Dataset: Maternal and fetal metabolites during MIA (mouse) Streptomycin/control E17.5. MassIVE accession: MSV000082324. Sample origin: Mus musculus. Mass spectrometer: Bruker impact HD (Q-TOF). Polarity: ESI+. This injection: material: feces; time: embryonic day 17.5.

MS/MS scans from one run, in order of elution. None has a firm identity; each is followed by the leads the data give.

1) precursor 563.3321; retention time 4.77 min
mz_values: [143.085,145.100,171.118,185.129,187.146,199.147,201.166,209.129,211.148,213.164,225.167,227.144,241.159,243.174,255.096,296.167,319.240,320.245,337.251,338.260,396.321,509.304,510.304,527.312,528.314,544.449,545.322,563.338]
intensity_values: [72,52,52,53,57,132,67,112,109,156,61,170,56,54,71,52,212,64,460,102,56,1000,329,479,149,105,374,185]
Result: Losses from the precursor: H2O to 545.322, 2 H2O to 527.312. Small ions: 143.085 C11H11+.

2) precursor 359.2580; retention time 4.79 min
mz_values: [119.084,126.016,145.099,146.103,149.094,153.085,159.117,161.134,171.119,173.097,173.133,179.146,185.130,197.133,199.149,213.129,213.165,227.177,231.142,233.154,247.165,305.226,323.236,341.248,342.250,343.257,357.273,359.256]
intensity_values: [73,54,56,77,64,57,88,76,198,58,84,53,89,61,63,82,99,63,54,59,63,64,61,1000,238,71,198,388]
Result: The ion is C23H35O3+. A better scan would help confirm this.

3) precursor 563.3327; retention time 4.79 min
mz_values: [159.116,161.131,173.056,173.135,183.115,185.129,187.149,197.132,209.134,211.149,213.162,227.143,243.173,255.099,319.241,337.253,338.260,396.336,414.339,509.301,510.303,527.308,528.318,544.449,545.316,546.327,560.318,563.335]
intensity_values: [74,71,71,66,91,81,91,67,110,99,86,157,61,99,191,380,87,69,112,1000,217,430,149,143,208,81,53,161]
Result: Losses from the precursor: 3 H2O to 509.301. Small ions: 159.116 C12H15+.

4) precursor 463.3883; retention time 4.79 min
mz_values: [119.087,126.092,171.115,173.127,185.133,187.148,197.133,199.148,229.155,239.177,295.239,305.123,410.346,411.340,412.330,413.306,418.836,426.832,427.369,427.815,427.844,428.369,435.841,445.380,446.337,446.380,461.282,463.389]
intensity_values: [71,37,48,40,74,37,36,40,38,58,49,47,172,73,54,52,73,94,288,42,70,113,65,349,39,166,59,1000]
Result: Best ion formula, uncertain: C28H51N2O3+.

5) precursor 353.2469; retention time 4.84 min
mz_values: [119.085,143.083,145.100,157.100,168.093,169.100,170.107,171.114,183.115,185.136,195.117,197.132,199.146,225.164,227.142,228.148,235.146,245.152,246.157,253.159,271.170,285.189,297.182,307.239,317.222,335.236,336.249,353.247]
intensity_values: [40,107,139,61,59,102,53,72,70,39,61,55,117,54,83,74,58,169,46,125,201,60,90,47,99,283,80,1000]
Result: Best ion formula, uncertain: C24H33O2+. May be an in-source fragment.

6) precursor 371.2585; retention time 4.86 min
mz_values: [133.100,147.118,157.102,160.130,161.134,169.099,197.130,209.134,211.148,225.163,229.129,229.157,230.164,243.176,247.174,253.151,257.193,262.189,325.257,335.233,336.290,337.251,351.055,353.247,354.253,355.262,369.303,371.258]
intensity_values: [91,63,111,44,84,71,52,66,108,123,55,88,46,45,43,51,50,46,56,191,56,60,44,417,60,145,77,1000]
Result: Best ion formula, uncertain: C24H35O3+.

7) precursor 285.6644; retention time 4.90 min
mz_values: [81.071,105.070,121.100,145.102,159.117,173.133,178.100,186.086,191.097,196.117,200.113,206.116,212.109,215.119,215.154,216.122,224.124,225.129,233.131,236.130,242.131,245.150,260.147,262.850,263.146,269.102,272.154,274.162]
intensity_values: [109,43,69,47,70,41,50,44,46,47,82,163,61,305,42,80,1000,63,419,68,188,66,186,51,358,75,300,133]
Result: Unassigned.

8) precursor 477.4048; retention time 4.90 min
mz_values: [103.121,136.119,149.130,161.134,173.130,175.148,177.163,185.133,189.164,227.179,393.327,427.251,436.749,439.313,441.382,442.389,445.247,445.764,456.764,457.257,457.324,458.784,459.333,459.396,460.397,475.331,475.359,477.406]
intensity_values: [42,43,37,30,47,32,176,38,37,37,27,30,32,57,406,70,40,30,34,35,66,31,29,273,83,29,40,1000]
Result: C29H53N2O3+; most likely C29H52N2O3 as [M+H]+. No structure assigned.

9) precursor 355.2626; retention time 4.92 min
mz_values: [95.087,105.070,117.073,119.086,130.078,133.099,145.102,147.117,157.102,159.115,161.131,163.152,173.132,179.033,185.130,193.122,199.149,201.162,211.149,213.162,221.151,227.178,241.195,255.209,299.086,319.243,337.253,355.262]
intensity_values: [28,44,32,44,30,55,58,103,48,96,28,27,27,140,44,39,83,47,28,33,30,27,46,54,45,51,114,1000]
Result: The ion is C24H35O2+.

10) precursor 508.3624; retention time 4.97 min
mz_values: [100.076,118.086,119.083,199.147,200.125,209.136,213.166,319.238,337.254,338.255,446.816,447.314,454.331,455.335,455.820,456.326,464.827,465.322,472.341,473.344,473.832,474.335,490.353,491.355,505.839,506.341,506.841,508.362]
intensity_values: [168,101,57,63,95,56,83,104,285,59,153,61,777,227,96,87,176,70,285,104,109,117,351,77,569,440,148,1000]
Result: Tentatively Val-CA, CC(C)C(NC(=O)CCC(C)C1CCC2C3C(O)CC4CC(O)CCC4(C)C3CC(O)C12C)C(=O)O or a related isomer (C29H49NO6, [M+H]+).

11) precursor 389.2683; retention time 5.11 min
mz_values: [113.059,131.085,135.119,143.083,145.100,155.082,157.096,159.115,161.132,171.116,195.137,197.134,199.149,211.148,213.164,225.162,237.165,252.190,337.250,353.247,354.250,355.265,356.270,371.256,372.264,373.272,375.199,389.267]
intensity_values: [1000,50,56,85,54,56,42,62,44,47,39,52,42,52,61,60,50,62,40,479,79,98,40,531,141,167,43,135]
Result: C24H37O4+; most likely C24H36O4 as [M+H]+. No structure assigned.
Candidates, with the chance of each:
3,12-Diketocholanic acid, CC(CCC(=O)O)C1CCC2C3CCC4CC(=O)CCC4(C)C3CC(=O)C12C as [M+H]+ 10%
CC(CCC(=O)O)C1CCC2C3C(O)C(O)C4CC(O)CCC4(C)C3CC(O)C12C as [M+H-2H2O]+ 7%
3,11-Dioxo-5beta-cholan-24-oic Acid, CC(CCC(=O)O)C1CCC2C3CCC4CC(=O)CCC4(C)C3C(=O)CC12C as [M+H]+ 4%
not listed 79%
Annotated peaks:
113.059 = C6H9O2+
131.085 = C10H11+
145.100 = C11H13+
161.132 = C12H17+
171.116 = C13H15+
211.148 = C16H19+ (C8H18O4 lost)
353.247 = C24H33O2+ (2 H2O lost)
371.256 = C24H35O3+ (H2O lost)
372.264 = C24H36O3+•
389.267 = precursor

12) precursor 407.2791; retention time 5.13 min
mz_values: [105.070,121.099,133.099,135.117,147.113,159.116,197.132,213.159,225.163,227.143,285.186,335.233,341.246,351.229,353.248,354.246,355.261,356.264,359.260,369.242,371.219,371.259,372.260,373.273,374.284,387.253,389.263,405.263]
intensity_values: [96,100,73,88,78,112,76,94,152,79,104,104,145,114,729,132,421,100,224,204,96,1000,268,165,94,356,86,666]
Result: C24H39O5+; most likely C24H38O5 as [M+H]+. No structure assigned.

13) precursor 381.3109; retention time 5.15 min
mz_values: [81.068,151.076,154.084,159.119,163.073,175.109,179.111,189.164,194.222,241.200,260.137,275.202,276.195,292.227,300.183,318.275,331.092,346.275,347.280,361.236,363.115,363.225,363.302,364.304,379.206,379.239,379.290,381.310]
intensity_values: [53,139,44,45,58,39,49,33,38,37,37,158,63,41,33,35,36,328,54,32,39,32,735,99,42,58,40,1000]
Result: Best ion formula, uncertain: C22H41N2O3+. A better scan would help confirm this.

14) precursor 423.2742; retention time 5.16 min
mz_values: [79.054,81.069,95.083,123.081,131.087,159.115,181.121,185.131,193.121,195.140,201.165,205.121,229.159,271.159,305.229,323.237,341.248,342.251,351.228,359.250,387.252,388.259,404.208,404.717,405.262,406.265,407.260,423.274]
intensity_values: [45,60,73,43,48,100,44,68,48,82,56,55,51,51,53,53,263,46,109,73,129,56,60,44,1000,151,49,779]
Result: Best ion formula, uncertain: C24H39O6+.
Annotated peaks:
79.054 = C6H7+
81.069 = C6H9+
159.115 = C12H15+
181.121 = C11H17O2+
193.121 = C12H17O2+
205.121 = C13H17O2+
387.252 = C24H35O4+ (2 H2O lost)
405.262 = C24H37O5+ (H2O lost)
423.274 = precursor

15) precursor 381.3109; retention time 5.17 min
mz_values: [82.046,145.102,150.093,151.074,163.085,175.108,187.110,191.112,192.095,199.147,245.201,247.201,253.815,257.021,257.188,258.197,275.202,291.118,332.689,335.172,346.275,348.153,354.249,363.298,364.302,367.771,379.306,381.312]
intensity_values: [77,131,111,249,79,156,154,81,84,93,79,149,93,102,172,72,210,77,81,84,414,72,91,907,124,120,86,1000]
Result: Best ion formula, uncertain: C22H41N2O3+.
